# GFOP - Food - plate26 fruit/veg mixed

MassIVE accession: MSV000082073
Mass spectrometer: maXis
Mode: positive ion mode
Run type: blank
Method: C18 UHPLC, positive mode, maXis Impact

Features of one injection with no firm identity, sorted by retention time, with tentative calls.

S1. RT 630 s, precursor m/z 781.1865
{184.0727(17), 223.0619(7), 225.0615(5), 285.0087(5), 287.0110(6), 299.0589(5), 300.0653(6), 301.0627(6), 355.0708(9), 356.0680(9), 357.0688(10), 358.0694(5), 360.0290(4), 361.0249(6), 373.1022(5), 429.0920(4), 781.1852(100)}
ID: Likely siloxane background ion. This scan alone may not settle the call. Estimated probability 0.93.

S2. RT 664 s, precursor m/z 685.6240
{105.0701(12) [C8H9+], 117.0708(4), 131.0872(4), 355.3011(6) [C25H39O+], 367.2991(2), 384.3270(66) [C26H42NO+], 385.3300(17), 386.3423(100) [C26H44NO+], 387.3461(30), 388.3483(4), 401.3518(21) [C26H45N2O+], 402.3572(10), 403.3693(22) [C26H47N2O+], 404.3750(5), 667.6148(22) [C44H79N2O2+ (H2O lost)], 668.6176(11), 669.6136(2)}
ID: Best ion formula, uncertain: C44H81N2O3+. Estimated probability 0.59.
Ranked candidates for C44H80N2O3 [M+H]+: CCCCCCCCCCCCCCCCCC(=O)NCc1cccc(CNC(=O)CCCCCCCCCCC(O)CCCCCC)c1 (0.26); not listed (0.74)

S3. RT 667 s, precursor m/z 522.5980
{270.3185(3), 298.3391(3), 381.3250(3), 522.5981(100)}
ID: Best ion formula, uncertain: C36H76N+.

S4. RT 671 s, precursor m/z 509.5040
{144.0805(9), 225.2311(6) [C14H29N2+], 226.2158(14) [C14H28NO+], 227.2232(4), 253.2597(12), 254.2474(100) [C16H32NO+], 255.2491(21), 256.2539(4), 271.2727(9) [C16H35N2O+], 281.2967(9) [C18H37N2+], 282.2797(93) [C18H36NO+], 283.2819(20), 284.2828(3), 299.3069(9) [C18H39N2O+], 300.3099(3), 310.3105(19) [C20H40NO+ (C12H25NO lost)], 311.3112(5), 509.4989(6) [C32H65N2O2+ precursor]}
ID: [M+H]+ of C32H64N2O2; a weak lead is N-[2-(tetradecanoylamino)ethyl]hexadecanamide, CCCCCCCCCCCCCCCC(=O)NCCNC(=O)CCCCCCCCCCCCC or something close to it. Class: Fatty Acyls. Estimated probability 0.50.
Ranked candidates for C32H64N2O2 [M+H]+: N-[2-(tetradecanoylamino)ethyl]hexadecanamide, CCCCCCCCCCCCCCCC(=O)NCCNC(=O)CCCCCCCCCCCCC (0.50); not listed (0.50)

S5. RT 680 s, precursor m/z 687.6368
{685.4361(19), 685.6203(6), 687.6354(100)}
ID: The ion is C42H84N2NaO3+. Another ion of the same compound would help confirm this.

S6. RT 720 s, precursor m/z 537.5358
{281.2956(15) [C18H37N2+], 282.2795(100) [C18H36NO+], 283.2830(23), 299.3066(22) [C18H39N2O+], 300.3089(4), 537.5352(3) [C34H69N2O2+ precursor]}
ID: [M+H]+ of C34H68N2O2; a weak lead is N-[2-(hexadecanoylamino)ethyl]hexadecanamide, CCCCCCCCCCCCCCCC(=O)NCCNC(=O)CCCCCCCCCCCCCCC or something close to it. Class: Fatty Acyls. Estimated probability 0.68.
Ranked candidates for C34H68N2O2 [M+H]+: N-[2-(hexadecanoylamino)ethyl]hexadecanamide, CCCCCCCCCCCCCCCC(=O)NCCNC(=O)CCCCCCCCCCCCCCC (0.68); not listed (0.32)

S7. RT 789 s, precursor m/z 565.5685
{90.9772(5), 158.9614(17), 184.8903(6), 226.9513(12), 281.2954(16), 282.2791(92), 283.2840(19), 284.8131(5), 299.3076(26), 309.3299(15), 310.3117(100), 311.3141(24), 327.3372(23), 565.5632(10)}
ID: Formula candidates: C36H73N2O2+ 0.33.

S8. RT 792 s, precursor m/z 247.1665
{107.0596(11) [C6H7N2+ (C6H12N4 lost)], 124.0865(100) [C6H10N3+ (C6H9N3 lost)], 125.0899(6), 148.0877(25) [C8H10N3+ (C4H9N3 lost)], 149.0909(3), 165.1145(9) [C8H13N4+ (C4H6N2 lost)], 189.1125(3)}
ID: Best ion formula, uncertain: C12H19N6+. Estimated probability 0.74.

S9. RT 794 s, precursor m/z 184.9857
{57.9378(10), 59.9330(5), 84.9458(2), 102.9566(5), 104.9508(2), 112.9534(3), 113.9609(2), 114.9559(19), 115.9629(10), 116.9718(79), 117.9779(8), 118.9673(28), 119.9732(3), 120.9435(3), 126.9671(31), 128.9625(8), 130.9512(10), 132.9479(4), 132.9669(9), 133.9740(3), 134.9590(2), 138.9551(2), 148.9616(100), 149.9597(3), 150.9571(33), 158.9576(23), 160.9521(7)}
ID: Likely inorganic or metal-containing ion. Estimated probability 0.80.
